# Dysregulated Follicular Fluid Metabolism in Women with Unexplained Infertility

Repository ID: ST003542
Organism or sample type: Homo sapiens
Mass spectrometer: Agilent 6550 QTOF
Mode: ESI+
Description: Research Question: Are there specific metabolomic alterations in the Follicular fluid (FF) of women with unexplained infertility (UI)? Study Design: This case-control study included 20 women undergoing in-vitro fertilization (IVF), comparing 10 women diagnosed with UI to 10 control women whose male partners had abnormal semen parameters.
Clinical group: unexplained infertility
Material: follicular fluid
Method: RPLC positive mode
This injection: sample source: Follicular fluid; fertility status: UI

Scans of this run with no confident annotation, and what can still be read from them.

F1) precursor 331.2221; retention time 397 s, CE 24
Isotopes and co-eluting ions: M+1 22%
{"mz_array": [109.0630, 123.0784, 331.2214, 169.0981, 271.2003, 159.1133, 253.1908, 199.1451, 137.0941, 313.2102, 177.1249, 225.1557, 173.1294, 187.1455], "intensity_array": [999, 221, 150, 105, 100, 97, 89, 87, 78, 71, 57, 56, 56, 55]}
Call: Tentative formulas, best first: C19H32NaO3+ 0.38. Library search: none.

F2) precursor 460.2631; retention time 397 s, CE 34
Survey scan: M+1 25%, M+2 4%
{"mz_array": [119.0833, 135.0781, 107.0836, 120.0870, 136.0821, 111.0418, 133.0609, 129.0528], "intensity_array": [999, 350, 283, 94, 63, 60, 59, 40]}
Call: Best ion formula, uncertain: C26H38NO6+. A better scan would help confirm this. Some main peaks are unassigned, so the spectrum may be mixed.

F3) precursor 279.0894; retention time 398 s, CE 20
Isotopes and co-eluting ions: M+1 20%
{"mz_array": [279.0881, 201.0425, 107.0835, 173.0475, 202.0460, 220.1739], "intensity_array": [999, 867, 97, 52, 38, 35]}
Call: Losses from the precursor: C6H6 to 201.0425. Tentative formulas, best first: C12H15N4O2S+ 0.18. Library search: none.

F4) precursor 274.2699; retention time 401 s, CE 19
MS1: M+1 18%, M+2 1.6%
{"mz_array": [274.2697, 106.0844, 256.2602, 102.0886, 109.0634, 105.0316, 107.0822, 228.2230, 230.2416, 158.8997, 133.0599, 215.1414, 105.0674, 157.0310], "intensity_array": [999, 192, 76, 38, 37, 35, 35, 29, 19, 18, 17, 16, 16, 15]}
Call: Losses from the precursor: H2O to 256.2602. No confident formula. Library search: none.

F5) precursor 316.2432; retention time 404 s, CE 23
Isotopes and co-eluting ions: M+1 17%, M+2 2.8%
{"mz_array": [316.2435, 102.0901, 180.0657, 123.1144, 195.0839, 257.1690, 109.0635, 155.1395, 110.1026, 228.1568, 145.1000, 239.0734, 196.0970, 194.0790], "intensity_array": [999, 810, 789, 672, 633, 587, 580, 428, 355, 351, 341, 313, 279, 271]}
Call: Losses from the precursor: C3H9N to 257.1690. No confident formula. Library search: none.

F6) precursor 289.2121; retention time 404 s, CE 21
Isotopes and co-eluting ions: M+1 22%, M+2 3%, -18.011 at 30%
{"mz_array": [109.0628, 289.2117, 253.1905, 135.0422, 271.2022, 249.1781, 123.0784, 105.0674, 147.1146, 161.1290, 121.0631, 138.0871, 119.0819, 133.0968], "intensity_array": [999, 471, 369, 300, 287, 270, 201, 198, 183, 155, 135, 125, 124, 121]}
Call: Losses from the precursor: H2O to 271.2022, 2 H2O to 253.1905. No confident formula. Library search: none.

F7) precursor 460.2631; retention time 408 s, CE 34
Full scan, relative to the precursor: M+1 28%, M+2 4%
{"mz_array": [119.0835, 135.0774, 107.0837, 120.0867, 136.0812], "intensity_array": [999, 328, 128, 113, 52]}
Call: Best ion formula, uncertain: C26H38NO6+. A better scan would help confirm this. Some main peaks are unassigned, so the spectrum may be mixed.

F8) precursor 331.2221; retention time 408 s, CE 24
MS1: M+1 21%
{"mz_array": [109.0630, 331.2216, 123.0781, 313.2094, 119.0840, 145.0982, 163.1081, 121.0628, 271.2010, 147.1118, 137.0949, 173.1301, 110.0662, 225.1588], "intensity_array": [999, 154, 92, 61, 60, 60, 56, 53, 50, 50, 48, 44, 43, 43], "ann": ["C7H9O+", "precursor", "", "", "C9H11+", "", "", "C8H9O+", "", "", "C9H13O+", "C13H17+", "", ""]}
Call: [M+H]+ of C21H30O3; probably hydroxyprogesterone, CC(=O)C1(O)CCC2C3CCC4=CC(=O)CCC4(C)C3CCC21C or a near isomer. Class: Steroids and steroid derivatives. A better scan would help confirm this. (p = 0.73).
Chance of each structure for C21H30O3 [M+H]+: 0.40 hydroxyprogesterone, CC(=O)C1(O)CCC2C3CCC4=CC(=O)CCC4(C)C3CCC21C | 0.20 21-hydroxyprogesterone64-85-7, CC12CCC(=O)C=C1CCC1C2CCC2(C)C(C(=O)CO)CCC12 | 0.13 16alpha-hydroxyprogesterone, CC(=O)C1C(O)CC2C3CCC4=CC(=O)CCC4(C)C3CCC21C | 0.04 CC12CCC(=O)C=C1CCC1C2CCC2(C)C1CCC21OC1(C)O | 0.23 something else

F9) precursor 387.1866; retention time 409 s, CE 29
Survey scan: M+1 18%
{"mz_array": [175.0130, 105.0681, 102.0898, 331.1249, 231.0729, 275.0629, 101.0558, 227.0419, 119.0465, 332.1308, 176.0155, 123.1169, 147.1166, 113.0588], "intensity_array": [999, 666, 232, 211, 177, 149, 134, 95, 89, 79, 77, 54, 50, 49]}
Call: Losses from the precursor: C4H8 to 331.1249. Small ions: 105.0681 C8H9+. No confident formula. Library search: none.

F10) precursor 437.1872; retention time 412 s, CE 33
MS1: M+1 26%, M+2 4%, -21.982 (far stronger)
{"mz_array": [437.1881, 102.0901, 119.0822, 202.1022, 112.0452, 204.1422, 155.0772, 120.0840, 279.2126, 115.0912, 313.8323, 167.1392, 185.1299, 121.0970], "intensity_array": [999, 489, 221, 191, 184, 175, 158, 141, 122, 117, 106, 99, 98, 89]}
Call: No confident formula. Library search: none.

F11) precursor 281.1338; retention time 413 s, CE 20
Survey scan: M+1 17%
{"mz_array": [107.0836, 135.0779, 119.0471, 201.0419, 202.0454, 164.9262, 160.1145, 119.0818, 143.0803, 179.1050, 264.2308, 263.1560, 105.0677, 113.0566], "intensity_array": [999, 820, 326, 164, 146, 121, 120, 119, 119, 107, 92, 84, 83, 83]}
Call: Losses from the precursor: C6H10O4 to 135.0779, C6H10O5 to 119.0818. Small ions: 143.0803 C6H11N2O2+. No confident formula. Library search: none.

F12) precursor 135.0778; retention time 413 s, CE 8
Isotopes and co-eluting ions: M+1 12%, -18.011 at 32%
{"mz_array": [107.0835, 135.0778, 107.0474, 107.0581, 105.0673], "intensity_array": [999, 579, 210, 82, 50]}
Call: Losses from the precursor: CO to 107.0835, C2H4 to 107.0474. No confident formula. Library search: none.

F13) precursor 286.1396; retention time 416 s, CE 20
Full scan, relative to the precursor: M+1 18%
{"mz_array": [201.0506, 135.0414, 286.1383, 143.0470, 115.0514, 171.0413, 112.0735, 202.0536, 151.0956, 218.1510], "intensity_array": [999, 298, 190, 165, 118, 103, 96, 64, 56, 44], "ann": ["C10H10NaO3+ (C5H11N lost)", "C6H8NaO2+", "precursor", "C10H7O+", "", "", "", "", "", ""]}
Call: Best ion formula, uncertain: C15H21NNaO3+. Another ion of the same compound would help confirm this. (p = 0.74)

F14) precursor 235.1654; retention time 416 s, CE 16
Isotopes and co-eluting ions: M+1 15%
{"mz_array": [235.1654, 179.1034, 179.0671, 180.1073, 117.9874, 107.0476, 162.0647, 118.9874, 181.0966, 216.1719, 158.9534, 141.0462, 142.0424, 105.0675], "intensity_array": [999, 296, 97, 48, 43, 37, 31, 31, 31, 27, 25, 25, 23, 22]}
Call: Losses from the precursor: C4H8 to 179.1034. No confident formula. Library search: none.

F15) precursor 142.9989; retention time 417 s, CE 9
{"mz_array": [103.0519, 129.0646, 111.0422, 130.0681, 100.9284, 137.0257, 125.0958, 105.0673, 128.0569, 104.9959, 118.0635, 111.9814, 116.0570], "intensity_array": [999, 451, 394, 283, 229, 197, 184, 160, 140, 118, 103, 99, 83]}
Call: No confident formula. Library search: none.

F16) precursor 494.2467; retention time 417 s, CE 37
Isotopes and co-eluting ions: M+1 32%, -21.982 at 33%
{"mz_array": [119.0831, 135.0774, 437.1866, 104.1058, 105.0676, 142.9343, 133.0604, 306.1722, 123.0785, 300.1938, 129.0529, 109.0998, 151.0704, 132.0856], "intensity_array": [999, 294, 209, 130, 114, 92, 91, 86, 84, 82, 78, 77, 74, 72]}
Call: Small ions: 109.0998 C8H13+, 104.1058 C5H14NO+. No confident formula. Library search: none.

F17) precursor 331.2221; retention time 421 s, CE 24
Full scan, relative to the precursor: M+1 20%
{"mz_array": [109.0632, 331.2192, 271.2020, 175.0136, 105.0682, 163.1072, 295.2007, 123.0788, 177.1250, 145.1006, 159.1128, 137.0911, 187.1433, 253.1898], "intensity_array": [999, 191, 147, 92, 83, 82, 81, 75, 74, 74, 67, 66, 65, 56], "ann": ["C7H9O+", "", "C19H27O+ (C2H4O2 lost)", "", "C8H9+", "", "", "C8H11O+", "C12H17O+", "C11H13+", "", "", "", ""]}
Call: [M+H]+ of C21H30O3; best candidate, uncertain: hydroxyprogesterone, CC(=O)C1(O)CCC2C3CCC4=CC(=O)CCC4(C)C3CCC21C. Class: Steroids and steroid derivatives. (p = 0.54).
Chance of each structure for C21H30O3 [M+H]+: 0.54 hydroxyprogesterone, CC(=O)C1(O)CCC2C3CCC4=CC(=O)CCC4(C)C3CCC21C | 0.11 16alpha-hydroxyprogesterone, CC(=O)C1C(O)CC2C3CCC4=CC(=O)CCC4(C)C3CCC21C | 0.05 CC(=O)C1CCC2(O)C3CCC4=CC(=O)CCC4(C)C3CCC12C | 0.05 CC(=O)C1(O)CC(C)C2C3CCC4=CC(=O)CCC4C3CCC21C | 0.03 15beta-Hydroxyprogesterone, CC(=O)C1CC(O)C2C3CCC4=CC(=O)CCC4(C)C3CCC12C | 0.22 something else

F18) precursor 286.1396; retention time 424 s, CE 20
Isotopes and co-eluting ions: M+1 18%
{"mz_array": [201.0511, 135.0419, 286.1403, 115.0517, 171.0400, 143.0472, 112.0732, 202.0536], "intensity_array": [999, 231, 146, 121, 95, 70, 47, 43], "ann": ["C10H10NaO3+ (C5H11N lost)", "", "precursor", "", "C9H8NaO2+", "C10H7O+", "C4H11NNaO+", ""]}
Call: Best ion formula, uncertain: C15H21NNaO3+. Another ion of the same compound would help confirm this. (p = 0.58)

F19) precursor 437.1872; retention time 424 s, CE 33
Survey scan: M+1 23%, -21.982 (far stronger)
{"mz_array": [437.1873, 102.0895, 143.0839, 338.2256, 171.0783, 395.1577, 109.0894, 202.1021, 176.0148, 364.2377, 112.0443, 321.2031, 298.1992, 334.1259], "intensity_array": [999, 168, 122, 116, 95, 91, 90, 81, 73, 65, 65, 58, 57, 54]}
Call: Small ions: 143.0839 C11H11+. No confident formula. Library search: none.

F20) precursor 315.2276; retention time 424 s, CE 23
{"mz_array": [109.0630, 315.2268, 123.0779, 102.0894, 161.1295, 121.0978, 297.2149], "intensity_array": [999, 119, 96, 51, 50, 50, 48], "ann": ["C7H9O+", "precursor", "", "", "", "", ""]}
Call: Best ion formula, uncertain: C21H31O2+. Another ion of the same compound would help confirm this. (p = 0.85)

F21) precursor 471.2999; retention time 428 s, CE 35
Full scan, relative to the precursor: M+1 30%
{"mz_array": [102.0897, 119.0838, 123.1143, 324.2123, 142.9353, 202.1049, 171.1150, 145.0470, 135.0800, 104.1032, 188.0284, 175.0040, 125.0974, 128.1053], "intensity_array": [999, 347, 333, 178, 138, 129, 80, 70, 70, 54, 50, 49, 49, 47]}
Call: Small ions: 171.1150 C13H15+, 135.0800 C9H11O+, 119.0838 C9H11+. No confident formula. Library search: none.

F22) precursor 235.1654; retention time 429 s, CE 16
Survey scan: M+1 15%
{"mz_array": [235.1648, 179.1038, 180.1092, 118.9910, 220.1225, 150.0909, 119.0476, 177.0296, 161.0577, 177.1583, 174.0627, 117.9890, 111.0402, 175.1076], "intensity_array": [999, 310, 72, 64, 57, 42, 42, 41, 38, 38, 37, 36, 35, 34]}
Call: Losses from the precursor: C4H8 to 179.1038. No confident formula. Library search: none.

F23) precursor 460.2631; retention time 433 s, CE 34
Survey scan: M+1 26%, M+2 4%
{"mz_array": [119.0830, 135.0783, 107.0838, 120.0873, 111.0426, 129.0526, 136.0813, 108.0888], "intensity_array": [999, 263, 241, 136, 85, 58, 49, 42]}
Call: Ion formula C26H38NO6+; adduct and structure open. A better scan would help confirm this. Some main peaks are unassigned, so the spectrum may be mixed.

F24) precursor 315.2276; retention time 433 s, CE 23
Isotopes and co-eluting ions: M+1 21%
{"mz_array": [109.0632, 315.2265, 123.0782, 109.0996], "intensity_array": [999, 126, 77, 53], "ann": ["C7H9O+", "precursor", "", "C8H13+"]}
Call: Tentatively progesterone, CC(=O)C1CCC2C3CCC4=CC(=O)CCC4(C)C3CCC12C or a related isomer (C21H30O2, [M+H]+). Class: Steroids and steroid derivatives. A better scan would help confirm this. (p = 0.62).
Chance of each structure for C21H30O2 [M+H]+: 0.43 progesterone, CC(=O)C1CCC2C3CCC4=CC(=O)CCC4(C)C3CCC12C | 0.12 CC(=O)C1CCC2C1CCC1(C)C2CCC2=CC(=O)CCC21C | 0.08 C=C1CCC(O)CC1=CC=C1CCCC2(C)C(C(C)=O)CCC12 | 0.04 CC(C)C12CCC3C(CCC4=CC(=O)CCC43C)C1CCC2=O | 0.03 CC(=O)C1CCC2C3CCC4=CCC(=O)CC4(C)C3CCC12C | 0.30 something else

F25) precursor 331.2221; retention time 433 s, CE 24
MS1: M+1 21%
{"mz_array": [109.0635, 331.2202, 107.0844, 177.1230, 197.1266, 271.2014, 295.2006, 175.0126, 213.1225, 313.2102, 108.0863, 140.9137, 203.1385, 253.1891], "intensity_array": [999, 178, 144, 134, 112, 104, 98, 96, 85, 83, 80, 75, 72, 72], "ann": ["C7H9O+", "precursor", "C8H11+", "", "", "", "", "", "", "", "", "", "", ""]}
Call: Ion formula C21H31O3+; adduct and structure open. A better scan would help confirm this. (p = 0.97).
Chance of each structure for C21H30O3 [M+H]+: 0.09 hydroxyprogesterone, CC(=O)C1(O)CCC2C3CCC4=CC(=O)CCC4(C)C3CCC21C | 0.07 Trestolone acetate, CC(=O)OC1CCC2C3C(C)CC4=CC(=O)CCC4C3CCC12C | 0.05 16alpha-hydroxyprogesterone, CC(=O)C1C(O)CC2C3CCC4=CC(=O)CCC4(C)C3CCC21C | 0.04 CC(=O)C1(O)CC(C)C2C3CCC4=CC(=O)CCC4C3CCC21C | 0.03 CCC12CCC3C4CCC(=O)C=C4CCC3C1CCC2C(=O)CO | 0.72 something else

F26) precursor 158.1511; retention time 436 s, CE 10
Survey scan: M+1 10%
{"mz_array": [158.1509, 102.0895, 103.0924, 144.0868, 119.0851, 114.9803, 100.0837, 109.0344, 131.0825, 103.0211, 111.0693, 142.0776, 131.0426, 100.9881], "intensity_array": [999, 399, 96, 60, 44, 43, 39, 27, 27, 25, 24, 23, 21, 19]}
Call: Losses from the precursor: C4H8 to 102.0895. No confident formula. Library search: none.

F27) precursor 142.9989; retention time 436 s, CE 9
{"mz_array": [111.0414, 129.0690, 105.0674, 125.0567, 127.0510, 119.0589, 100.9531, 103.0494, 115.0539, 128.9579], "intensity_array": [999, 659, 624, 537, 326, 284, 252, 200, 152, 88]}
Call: Losses from the precursor: C3H6 to 100.9531. No confident formula. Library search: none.

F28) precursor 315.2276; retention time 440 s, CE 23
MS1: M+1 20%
{"mz_array": [109.0635, 315.2278, 297.2157, 123.0776, 107.0838, 109.1006], "intensity_array": [999, 132, 92, 85, 69, 40], "ann": ["C7H9O+", "precursor", "", "", "C8H11+", "C8H13+"]}
Call: Tentatively progesterone, CC(=O)C1CCC2C3CCC4=CC(=O)CCC4(C)C3CCC12C or a related isomer (C21H30O2, [M+H]+). Class: Steroids and steroid derivatives. A better scan would help confirm this. (p = 0.65).
Chance of each structure for C21H30O2 [M+H]+: 0.47 progesterone, CC(=O)C1CCC2C3CCC4=CC(=O)CCC4(C)C3CCC12C | 0.14 CC(=O)C1CCC2C1CCC1(C)C2CCC2=CC(=O)CCC21C | 0.09 C=C1CCC(O)CC1=CC=C1CCCC2(C)C(C(C)=O)CCC12 | 0.05 CC(C)C12CCC3C(CCC4=CC(=O)CCC43C)C1CCC2=O | 0.03 CC(=O)C1CCC2C3CCC4=CCC(=O)CC4(C)C3CCC12C | 0.22 something else

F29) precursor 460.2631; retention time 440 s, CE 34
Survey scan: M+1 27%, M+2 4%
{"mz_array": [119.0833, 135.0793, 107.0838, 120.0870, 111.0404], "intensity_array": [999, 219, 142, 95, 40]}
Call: Best ion formula, uncertain: C26H38NO6+. A better scan would help confirm this. Some main peaks are unassigned, so the spectrum may be mixed.
